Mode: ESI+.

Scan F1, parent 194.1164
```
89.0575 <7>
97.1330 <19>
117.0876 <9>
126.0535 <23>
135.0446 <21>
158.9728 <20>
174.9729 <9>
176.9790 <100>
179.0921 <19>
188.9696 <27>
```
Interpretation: The ion is C11H16NO2+. A better scan would help confirm this. Some main peaks are unassigned, so the spectrum may be mixed. Retention time: 1.8 min.

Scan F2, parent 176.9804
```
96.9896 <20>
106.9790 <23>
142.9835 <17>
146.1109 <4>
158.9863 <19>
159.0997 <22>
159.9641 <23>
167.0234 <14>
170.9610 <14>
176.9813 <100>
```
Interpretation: Likely inorganic or metal-containing ion. A better scan would help confirm this. Retention time: 2.4 min.

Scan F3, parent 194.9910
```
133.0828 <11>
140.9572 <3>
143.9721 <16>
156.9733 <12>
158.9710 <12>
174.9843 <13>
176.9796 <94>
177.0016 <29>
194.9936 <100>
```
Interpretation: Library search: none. Formula: undetermined. Precursor loses H2O to 176.9796, HF to 174.9843, 2 H2O to 158.9710. Retention time: 2.4 min.

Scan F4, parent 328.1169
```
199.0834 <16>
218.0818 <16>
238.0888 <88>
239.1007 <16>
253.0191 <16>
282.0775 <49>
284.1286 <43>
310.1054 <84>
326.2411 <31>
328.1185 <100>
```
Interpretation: Likely formula C18H17NO5 ([M+H]+, ion C18H18NO5+). A better scan would help confirm this. Retention time: 2.4 min.
Annotated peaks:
- 328.1185 = precursor
- 310.1054 = C18H16NO4+ loss of H2O
- 284.1286 = C17H18NO3+ loss of CO2
- 282.0775 = C16H12NO4+ loss of C2H6O
- 238.0888 = C15H12NO2+ loss of C3H6O3
- 218.0818 = C12H12NO3+ loss of C6H6O2

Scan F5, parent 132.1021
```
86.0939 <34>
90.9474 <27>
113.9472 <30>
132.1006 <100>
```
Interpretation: The ion is C6H14NO2+. Retention time: 2.4 min.

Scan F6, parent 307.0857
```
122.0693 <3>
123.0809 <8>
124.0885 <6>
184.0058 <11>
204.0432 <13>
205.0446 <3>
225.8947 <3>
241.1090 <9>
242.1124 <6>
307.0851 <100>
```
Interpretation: Ion formula probably C13H15N4O3S+. Retention time: 2.4 min.
Candidates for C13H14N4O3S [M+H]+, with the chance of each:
- 0.11 formylsulfamethin, Cc1cc(NS(=O)(=O)c2ccc(NC=O)cc2)nc(C)n1
- 0.09 C=Nc1ccc(S(=O)(=O)Nc2nc(C)cc(C)n2)cc1O (in silico)
- 0.80 none of these
Annotated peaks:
- 307.0851 = precursor
- 241.1090 = C13H13N4O+ loss of H2O2S
- 204.0432 = C6H10N3O3S+ loss of C7H5N
- 184.0058 = C7H6NO3S+ loss of C6H9N3
- 123.0809 = C8H11O+ loss of C5H4N4O2S

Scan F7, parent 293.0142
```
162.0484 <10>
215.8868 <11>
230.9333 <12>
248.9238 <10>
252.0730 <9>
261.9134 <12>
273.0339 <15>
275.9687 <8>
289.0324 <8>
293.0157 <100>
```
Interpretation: Ion formula probably C9H10N4NaO2S2+. This ion alone may not settle the call. Retention time: 2.5 min.

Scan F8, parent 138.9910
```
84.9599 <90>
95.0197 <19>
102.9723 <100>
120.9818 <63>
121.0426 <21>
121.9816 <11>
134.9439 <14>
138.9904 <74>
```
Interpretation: Reads as calcium adduct ion (CaCH7O5+). Retention time: 2.7 min.

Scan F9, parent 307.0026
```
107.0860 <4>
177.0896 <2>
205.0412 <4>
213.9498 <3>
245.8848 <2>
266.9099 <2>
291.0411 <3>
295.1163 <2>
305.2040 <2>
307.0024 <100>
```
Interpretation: The ion is C10H9ClN4NaO2S+. This ion alone may not settle the call. Retention time: 2.7 min.

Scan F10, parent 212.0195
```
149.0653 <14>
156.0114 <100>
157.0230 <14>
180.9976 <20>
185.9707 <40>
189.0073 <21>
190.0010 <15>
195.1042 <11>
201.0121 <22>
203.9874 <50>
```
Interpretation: Reads as iron adduct ion (FeC8H14NS+). A better scan would help confirm this. Retention time: 2.7 min.

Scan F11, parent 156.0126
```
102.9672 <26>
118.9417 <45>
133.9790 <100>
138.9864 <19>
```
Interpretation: Ion formula probably C6H6NO2S+. May be an in-source fragment. Some main peaks are unassigned, so the spectrum may be mixed. Retention time: 2.8 min.

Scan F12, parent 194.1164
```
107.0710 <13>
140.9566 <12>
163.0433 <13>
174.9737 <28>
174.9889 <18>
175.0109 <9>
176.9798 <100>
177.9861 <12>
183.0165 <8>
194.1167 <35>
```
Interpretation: Ion formula probably C11H16NO2+. A better scan would help confirm this. Some main peaks are unassigned, so the spectrum may be mixed. Retention time: 3.0 min.

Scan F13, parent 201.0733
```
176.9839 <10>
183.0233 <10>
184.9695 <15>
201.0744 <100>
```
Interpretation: Likely inorganic or metal-containing ion. A better scan would help confirm this. Retention time: 3.1 min.

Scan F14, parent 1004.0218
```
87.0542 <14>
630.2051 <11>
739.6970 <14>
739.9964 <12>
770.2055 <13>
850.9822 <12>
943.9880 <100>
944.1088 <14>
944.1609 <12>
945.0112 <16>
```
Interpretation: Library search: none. Formula: undetermined. Retention time: 3.1 min.

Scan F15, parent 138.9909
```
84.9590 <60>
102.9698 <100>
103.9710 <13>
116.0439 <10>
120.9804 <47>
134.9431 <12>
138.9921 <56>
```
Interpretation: Reads as calcium adduct ion (CaCH7O5+). Retention time: 3.3 min.

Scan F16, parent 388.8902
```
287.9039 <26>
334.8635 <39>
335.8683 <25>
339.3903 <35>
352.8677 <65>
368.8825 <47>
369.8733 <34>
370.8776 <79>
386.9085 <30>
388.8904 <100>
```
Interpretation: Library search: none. Formula: undetermined. Precursor loses H2O to 370.8776, HF to 368.8825, 2 H2O to 352.8677. Retention time: 3.4 min.

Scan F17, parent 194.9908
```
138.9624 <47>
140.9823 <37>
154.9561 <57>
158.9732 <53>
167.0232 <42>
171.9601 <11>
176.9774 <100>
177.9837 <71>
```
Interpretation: Likely inorganic or metal-containing ion. A better scan would help confirm this. Retention time: 3.4 min.

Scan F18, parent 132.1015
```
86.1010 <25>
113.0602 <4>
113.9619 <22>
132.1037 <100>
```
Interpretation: Ion formula probably C6H14NO2+. Retention time: 3.5 min.

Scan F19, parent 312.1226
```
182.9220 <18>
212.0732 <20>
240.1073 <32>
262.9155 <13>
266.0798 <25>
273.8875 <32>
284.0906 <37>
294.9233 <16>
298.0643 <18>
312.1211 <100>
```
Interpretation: Ion formula probably C18H18NO4+. Retention time: 4.0 min.

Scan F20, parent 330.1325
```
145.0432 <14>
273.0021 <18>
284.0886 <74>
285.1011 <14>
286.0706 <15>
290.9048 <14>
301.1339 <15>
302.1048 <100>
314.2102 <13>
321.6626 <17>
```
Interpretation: Likely formula C18H19NO5 ([M+H]+, ion C18H20NO5+). A better scan would help confirm this. Retention time: 4.0 min.
Annotated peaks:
- 302.1048 = C16H16NO5+ loss of C2H4
- 286.0706 = C15H12NO5+ loss of C3H8
- 284.0886 = C16H14NO4+ loss of C2H6O

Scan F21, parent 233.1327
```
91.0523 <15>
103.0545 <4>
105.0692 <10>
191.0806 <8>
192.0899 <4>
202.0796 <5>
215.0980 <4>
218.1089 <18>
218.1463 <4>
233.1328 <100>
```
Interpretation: The ion is C18H17+. A better scan would help confirm this. Retention time: 4.1 min.

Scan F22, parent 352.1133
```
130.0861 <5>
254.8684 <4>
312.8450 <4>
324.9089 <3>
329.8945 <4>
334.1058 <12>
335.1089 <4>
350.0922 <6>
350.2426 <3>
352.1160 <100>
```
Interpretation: Ion formula probably C18H19NNaO5+. This ion alone may not settle the call. Retention time: 4.1 min.

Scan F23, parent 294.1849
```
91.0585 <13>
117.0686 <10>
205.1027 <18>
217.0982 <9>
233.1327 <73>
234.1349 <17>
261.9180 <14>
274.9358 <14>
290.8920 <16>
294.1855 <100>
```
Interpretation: Ion formula probably C20H24NO+. Likely class: Dibenzocycloheptenes. Retention time: 4.2 min.
Annotated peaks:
- 294.1855 = precursor
- 233.1327 = C18H17+ loss of C2H7NO
- 205.1027 = C16H13+ loss of C4H11NO
- 117.0686 = C9H9+ loss of C11H15NO

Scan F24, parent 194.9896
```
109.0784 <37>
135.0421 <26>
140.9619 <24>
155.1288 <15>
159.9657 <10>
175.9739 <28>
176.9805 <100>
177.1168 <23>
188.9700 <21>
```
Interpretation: Ion formula probably C6H4NaO6+. A better scan would help confirm this. Retention time: 4.4 min.

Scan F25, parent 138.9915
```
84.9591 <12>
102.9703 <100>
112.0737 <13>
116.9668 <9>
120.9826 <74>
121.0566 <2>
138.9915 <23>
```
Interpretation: Reads as calcium adduct ion (CaCH7O5+). Retention time: 4.4 min.

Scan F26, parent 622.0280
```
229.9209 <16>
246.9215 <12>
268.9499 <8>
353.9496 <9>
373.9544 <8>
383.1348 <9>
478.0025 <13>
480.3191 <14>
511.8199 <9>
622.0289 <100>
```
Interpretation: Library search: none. Formula: undetermined. Retention time: 4.5 min.

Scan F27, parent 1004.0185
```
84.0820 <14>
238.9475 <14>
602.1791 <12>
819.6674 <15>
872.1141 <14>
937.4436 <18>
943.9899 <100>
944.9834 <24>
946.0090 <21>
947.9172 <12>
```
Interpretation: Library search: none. Formula: undetermined. Precursor loses C2H4O2 to 943.9899. Retention time: 4.5 min.

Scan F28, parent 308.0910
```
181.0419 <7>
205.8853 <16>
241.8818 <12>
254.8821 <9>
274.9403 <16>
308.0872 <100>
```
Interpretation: Ion formula probably C16H15NNaO4+. This ion alone may not settle the call. Retention time: 4.5 min.

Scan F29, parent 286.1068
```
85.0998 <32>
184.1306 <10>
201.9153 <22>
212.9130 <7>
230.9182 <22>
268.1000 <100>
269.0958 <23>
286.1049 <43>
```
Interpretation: Tentatively Coumarin 343, O=C(O)c1cc2cc3c4c(c2oc1=O)CCCN4CCC3 (C16H15NO4, [M+H]+). Retention time: 4.5 min.

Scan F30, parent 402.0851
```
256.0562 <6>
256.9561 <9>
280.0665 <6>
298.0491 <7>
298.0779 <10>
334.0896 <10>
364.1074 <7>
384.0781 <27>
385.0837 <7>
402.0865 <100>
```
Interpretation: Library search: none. Candidate ion formulas, none certain: C16H20NO9S+ (76% of fragment height). Retention time: 4.6 min.

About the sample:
MS platform: maXis
Method: C18 reverse phase, ESI positive, maXis
Run type: pooled QC
Data set: Shiseido skin samples
Keywords: skin, beauty products
Accession: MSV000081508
